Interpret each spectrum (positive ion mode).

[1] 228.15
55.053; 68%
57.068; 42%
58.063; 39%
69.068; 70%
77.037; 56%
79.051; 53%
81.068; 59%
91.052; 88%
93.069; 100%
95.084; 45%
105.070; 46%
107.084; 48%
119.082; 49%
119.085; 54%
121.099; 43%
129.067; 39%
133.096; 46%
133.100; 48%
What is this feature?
Low-mass fragments fit 105.070 C8H9+. Eluted at 12.2 min.

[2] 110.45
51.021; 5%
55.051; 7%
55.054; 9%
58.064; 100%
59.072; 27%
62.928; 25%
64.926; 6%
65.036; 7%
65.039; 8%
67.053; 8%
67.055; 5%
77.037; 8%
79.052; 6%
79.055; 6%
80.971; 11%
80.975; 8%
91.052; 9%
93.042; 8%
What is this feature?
Not annotated. Eluted at 12.3 min.

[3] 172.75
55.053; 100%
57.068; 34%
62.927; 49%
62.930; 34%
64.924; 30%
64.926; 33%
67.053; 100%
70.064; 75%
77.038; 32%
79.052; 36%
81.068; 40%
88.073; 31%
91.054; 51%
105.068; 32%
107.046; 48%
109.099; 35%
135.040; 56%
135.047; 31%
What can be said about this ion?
No confident match or formula. Eluted at 12.3 min.

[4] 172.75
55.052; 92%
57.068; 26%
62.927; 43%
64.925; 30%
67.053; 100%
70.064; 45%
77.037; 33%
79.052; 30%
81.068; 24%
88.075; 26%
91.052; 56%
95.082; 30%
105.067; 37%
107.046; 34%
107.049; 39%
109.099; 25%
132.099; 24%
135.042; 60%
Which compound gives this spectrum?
No annotation. Eluted at 12.3 min.

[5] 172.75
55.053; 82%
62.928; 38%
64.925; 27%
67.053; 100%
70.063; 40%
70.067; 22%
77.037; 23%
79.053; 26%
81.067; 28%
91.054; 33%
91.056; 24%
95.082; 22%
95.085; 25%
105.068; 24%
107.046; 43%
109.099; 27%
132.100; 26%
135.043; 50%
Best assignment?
Unassigned. Eluted at 12.3 min.

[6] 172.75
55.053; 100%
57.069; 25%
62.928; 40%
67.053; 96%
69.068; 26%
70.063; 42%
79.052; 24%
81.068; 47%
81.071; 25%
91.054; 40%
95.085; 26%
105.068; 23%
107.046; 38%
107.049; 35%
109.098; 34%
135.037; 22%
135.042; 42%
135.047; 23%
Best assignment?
No confident match or formula. Eluted at 12.3 min.

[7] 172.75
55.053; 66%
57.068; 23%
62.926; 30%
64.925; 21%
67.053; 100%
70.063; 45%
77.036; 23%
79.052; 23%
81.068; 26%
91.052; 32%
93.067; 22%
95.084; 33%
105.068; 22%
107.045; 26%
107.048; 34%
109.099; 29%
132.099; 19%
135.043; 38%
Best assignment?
Unknown. Eluted at 12.3 min.

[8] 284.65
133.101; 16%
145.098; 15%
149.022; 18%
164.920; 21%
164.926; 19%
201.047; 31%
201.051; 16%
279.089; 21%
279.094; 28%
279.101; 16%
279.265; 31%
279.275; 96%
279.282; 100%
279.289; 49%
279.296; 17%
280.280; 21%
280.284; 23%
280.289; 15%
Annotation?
Not annotated. Eluted at 12.3 min.

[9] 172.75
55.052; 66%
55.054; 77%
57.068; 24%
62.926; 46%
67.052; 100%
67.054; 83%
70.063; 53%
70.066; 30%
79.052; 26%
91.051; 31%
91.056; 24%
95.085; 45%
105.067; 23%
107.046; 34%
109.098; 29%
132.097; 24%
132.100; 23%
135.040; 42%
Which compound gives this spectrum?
No annotation. Eluted at 12.3 min.

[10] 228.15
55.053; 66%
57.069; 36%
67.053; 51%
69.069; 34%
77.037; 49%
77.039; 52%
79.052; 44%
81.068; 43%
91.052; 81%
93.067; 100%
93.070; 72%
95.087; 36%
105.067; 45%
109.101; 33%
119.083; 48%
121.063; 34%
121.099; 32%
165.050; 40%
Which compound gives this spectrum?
Low-mass fragments fit 109.101 C8H13+, 93.070 C7H9+. Eluted at 12.3 min.

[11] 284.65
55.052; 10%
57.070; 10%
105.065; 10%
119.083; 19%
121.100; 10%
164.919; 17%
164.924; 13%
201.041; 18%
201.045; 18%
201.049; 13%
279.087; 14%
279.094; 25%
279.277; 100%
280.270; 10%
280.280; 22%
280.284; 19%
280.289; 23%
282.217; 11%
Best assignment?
Low-mass fragments fit 57.070 C4H9+. Eluted at 12.3 min.

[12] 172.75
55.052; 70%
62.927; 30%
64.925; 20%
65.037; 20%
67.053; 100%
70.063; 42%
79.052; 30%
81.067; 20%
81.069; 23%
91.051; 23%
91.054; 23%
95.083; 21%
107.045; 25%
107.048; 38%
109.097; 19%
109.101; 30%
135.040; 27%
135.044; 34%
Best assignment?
No confident match or formula. Eluted at 12.3 min.

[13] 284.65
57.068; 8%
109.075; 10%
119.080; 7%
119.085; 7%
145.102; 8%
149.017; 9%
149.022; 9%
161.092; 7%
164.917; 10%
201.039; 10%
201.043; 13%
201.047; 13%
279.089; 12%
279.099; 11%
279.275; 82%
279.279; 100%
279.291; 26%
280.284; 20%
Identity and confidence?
No confident match or formula. Eluted at 12.3 min.

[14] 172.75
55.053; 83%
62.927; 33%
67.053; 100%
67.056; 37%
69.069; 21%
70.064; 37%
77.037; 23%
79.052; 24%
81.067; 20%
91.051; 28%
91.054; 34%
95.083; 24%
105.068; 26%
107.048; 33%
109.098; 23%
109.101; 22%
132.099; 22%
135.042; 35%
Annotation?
No confident match or formula. Eluted at 12.3 min.

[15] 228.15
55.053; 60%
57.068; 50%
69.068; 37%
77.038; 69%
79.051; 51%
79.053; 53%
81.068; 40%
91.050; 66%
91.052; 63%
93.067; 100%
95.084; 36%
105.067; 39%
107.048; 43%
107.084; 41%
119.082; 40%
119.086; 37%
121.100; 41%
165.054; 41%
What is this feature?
No annotation. Eluted at 12.3 min.

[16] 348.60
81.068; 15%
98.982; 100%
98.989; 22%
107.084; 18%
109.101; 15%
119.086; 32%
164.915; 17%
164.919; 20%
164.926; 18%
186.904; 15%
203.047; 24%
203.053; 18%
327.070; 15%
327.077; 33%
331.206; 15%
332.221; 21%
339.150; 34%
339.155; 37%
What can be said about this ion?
Low-mass fragments fit 109.101 C8H13+. Eluted at 12.3 min.

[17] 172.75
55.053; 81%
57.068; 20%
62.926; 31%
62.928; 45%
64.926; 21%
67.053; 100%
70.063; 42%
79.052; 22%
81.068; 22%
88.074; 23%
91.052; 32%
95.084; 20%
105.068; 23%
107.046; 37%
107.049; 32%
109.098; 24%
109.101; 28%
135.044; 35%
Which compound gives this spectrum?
No annotation. Eluted at 12.4 min.

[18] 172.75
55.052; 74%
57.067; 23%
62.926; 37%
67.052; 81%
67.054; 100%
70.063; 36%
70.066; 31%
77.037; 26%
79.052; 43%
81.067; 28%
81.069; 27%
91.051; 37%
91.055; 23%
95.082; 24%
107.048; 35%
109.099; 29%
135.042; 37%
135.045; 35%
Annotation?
No confident match or formula. Eluted at 12.4 min.

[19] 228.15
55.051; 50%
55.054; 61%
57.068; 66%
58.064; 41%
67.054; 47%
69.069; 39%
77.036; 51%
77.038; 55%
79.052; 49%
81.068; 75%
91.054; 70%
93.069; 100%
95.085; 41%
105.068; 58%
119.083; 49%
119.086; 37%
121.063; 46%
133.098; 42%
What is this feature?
Low-mass fragments fit 95.085 C7H11+, 67.054 C5H7+, 55.054 C4H7+. Eluted at 12.4 min.

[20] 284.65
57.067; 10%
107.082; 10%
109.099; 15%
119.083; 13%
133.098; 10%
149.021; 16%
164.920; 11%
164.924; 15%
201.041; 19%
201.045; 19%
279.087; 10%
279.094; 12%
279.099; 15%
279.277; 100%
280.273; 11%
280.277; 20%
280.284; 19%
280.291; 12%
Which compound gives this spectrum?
Not annotated. Eluted at 12.4 min.

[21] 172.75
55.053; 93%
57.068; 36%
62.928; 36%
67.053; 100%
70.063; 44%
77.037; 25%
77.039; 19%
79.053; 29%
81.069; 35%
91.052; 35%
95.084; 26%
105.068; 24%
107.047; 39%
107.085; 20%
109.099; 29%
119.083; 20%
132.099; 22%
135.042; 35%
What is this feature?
Not annotated. Eluted at 12.4 min.

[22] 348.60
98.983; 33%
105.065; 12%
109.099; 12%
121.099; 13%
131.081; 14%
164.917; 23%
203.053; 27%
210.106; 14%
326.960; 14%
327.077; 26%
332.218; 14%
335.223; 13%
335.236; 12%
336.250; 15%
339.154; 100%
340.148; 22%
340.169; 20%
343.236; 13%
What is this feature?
Not annotated. Eluted at 12.4 min.

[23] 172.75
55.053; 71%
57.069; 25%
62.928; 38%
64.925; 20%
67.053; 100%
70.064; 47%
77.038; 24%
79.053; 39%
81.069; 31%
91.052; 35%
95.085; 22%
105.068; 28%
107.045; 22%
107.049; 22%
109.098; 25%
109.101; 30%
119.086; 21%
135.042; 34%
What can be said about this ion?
Not annotated. Eluted at 12.4 min.

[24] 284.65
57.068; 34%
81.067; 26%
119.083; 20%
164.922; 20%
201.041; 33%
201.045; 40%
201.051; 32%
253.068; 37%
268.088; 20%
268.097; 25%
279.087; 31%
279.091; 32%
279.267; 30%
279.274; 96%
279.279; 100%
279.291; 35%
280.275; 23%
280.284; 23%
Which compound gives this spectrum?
Unassigned. Eluted at 12.4 min.

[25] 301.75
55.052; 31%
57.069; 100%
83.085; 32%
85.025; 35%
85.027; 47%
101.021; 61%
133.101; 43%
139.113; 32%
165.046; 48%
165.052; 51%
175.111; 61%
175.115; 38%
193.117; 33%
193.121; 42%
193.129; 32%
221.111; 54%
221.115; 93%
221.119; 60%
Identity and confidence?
Unknown. Eluted at 12.4 min.

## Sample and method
Organism listed for the study: Water
Run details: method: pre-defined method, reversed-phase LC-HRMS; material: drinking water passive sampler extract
Keywords: Network
Repository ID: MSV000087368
